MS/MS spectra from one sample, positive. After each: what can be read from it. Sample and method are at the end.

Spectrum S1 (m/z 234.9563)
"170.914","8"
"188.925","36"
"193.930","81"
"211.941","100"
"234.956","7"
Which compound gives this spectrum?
Reads as inorganic or metal-containing ion. Confidence 0.80. Eluted at 9.8 min.

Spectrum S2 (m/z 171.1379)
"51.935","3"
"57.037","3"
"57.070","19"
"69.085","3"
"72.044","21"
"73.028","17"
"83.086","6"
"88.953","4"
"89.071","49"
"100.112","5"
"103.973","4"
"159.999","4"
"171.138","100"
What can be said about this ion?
Likely formula C10H18O2 ([M+H]+, ion C10H19O2+). Eluted at 9.8 min.

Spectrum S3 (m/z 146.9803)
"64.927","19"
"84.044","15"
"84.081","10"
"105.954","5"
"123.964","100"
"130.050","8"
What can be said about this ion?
Not annotated. Eluted at 9.7 min.

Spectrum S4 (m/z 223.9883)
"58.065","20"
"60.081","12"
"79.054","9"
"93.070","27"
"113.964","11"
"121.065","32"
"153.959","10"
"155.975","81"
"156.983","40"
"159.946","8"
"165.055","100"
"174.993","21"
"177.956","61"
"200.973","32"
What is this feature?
No annotation. Eluted at 9.8 min.

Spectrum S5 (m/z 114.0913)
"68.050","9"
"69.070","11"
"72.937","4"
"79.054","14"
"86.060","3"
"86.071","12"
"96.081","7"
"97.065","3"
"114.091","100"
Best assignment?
Likely formula C6H11NO ([M+H]+, ion C6H12NO+). Confidence 0.75. Eluted at 9.7 min.
Possible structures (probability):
  Caprolactam, OC1=NCCCCC1 as [M+H]+ 33%
  Aminocaproic acid, NCCCCCC(=O)O as [M+H-H2O]+ 4%
  something else 63%
Peak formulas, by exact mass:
  68.050: C4H6N+ (C2H6O lost)
  69.070: C5H9+ (CH3NO lost)
  79.054: C6H7+ (H2O + NH3 lost)
  86.060: C4H8NO+ (C2H4 lost)
  96.081: C6H10N+ (H2O lost)
  97.065: C6H9O+ (NH3 lost)
  114.091: precursor

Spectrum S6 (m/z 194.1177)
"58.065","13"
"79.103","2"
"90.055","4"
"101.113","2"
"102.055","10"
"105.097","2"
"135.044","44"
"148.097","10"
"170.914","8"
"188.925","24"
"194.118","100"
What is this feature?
[M]+ of C11H16NO2; best candidate, uncertain: (4-carboxyphenyl)methyl-trimethylazanium, C[N+](C)(C)Cc1ccc(C(=O)O)cc1. Confidence 0.65. Eluted at 9.7 min.
Possible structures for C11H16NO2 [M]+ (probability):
  (4-carboxyphenyl)methyl-trimethylazanium, C[N+](C)(C)Cc1ccc(C(=O)O)cc1 65%
  (3-carboxyphenyl)methyl-trimethylazanium, C[N+](C)(C)Cc1cccc(C(=O)O)c1 3%
  something else 32%
Peak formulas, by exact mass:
  58.065: C3H8N+
  90.055: C3H8NO2+
  102.055: C4H8NO2+ (C7H8 lost)
  135.044: C8H7O2+ (C3H9N lost)
  194.118: precursor

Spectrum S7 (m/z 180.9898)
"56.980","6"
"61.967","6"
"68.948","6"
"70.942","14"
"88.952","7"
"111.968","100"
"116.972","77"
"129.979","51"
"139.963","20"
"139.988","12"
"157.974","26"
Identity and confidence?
Reads as inorganic or metal-containing ion. Confidence 0.80. Eluted at 9.7 min.

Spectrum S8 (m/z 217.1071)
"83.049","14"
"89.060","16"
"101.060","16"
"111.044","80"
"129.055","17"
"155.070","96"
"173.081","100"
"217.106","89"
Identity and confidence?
[M+H]+ of C10H16O5; a weak lead is Lactone G (AA-DEG), O=C1CCCCC(=O)OCCOCCO1 or something close to it. Confidence 0.62. Eluted at 9.7 min.
Possible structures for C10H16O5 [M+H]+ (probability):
  Lactone G (AA-DEG), O=C1CCCCC(=O)OCCOCCO1 34%
  something else 66%
Peak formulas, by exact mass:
  83.049: C5H7O+
  89.060: C4H9O2+
  101.060: C5H9O2+
  111.044: C6H7O2+
  129.055: C6H9O3+ (C4H8O2 lost)
  155.070: C8H11O3+ (C2H6O2 lost)
  173.081: C8H13O4+ (C2H4O lost)
  217.106: precursor

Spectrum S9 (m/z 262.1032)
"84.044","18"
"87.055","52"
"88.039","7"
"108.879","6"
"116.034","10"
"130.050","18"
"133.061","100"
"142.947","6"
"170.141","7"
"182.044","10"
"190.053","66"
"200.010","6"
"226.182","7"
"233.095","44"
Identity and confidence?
[M+H]+ of C9H15N3O6; best candidate, uncertain: gamma-Glutamylasparagine, NC(=O)CC(NC(=O)CCC(N)C(=O)O)C(=O)O. Class: Carboxylic acids and derivatives. Confidence 0.66. Eluted at 9.6 min.
Possible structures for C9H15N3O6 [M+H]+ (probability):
  gamma-Glutamylasparagine, NC(=O)CC(NC(=O)CCC(N)C(=O)O)C(=O)O 66%
  glu-asn, NC(=O)CC(NC(=O)C(N)CCC(=O)O)C(=O)O 3%
  something else 31%
Peak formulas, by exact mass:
  84.044: C4H6NO+
  87.055: C3H7N2O+
  88.039: C3H6NO2+
  116.034: C4H6NO3+
  130.050: C5H8NO3+
  133.061: C4H9N2O3+
  182.044: C8H8NO4+ (CH8N2O2 lost)

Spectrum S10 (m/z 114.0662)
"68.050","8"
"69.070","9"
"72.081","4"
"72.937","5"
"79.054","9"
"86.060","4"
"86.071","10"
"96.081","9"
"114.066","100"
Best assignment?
Likely formula C4H7N3O ([M+H]+, ion C4H8N3O+). Eluted at 9.8 min.

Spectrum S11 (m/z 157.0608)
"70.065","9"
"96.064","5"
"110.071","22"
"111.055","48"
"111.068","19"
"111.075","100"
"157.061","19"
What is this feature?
Ion formula probably C6H9N2O3+. This spectrum alone may not be enough to confirm it. Much of the strong signal is not assigned to this ion. Eluted at 9.6 min.

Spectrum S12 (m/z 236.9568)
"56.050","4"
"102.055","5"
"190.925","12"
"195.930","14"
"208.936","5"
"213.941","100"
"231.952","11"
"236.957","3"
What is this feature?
Reads as inorganic or metal-containing ion. Confidence 0.80. Eluted at 9.8 min.

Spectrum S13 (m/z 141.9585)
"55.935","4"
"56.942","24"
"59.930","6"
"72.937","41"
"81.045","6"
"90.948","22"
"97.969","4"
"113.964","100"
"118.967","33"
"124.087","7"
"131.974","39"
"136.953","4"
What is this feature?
Reads as inorganic or metal-containing ion. Confidence 0.80. Eluted at 9.7 min.

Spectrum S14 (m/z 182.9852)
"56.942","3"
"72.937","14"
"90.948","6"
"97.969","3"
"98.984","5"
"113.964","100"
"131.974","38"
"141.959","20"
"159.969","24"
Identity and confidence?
Reads as inorganic or metal-containing ion. Confidence 0.80. Eluted at 9.7 min.

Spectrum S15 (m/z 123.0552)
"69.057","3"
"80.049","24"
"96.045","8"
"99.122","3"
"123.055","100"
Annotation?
[M+H]+ of C6H6N2O; a weak lead is Isonicotinamide, NC(=O)c1ccncc1 or something close to it. Confidence 0.52. Eluted at 9.7 min.
Possible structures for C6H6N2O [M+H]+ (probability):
  Nicotinamide, NC(=O)c1cccnc1 30%
  Isonicotinamide, NC(=O)c1ccncc1 30%
  something else 40%
Peak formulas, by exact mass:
  80.049: C5H6N+ (HNCO lost)
  96.045: C5H6NO+ (HCN lost)
  123.055: precursor

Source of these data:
Organism or sample type: Komagataella phaffii
Acquired on: Q Exactive HF
Run details: method: HILIC BEH Amide, positive mode, Q Exactive HF, ddMS2
Title: Komagataella phaffii metabolites BEH Amide 10mM HCOONH4 17min
Accession: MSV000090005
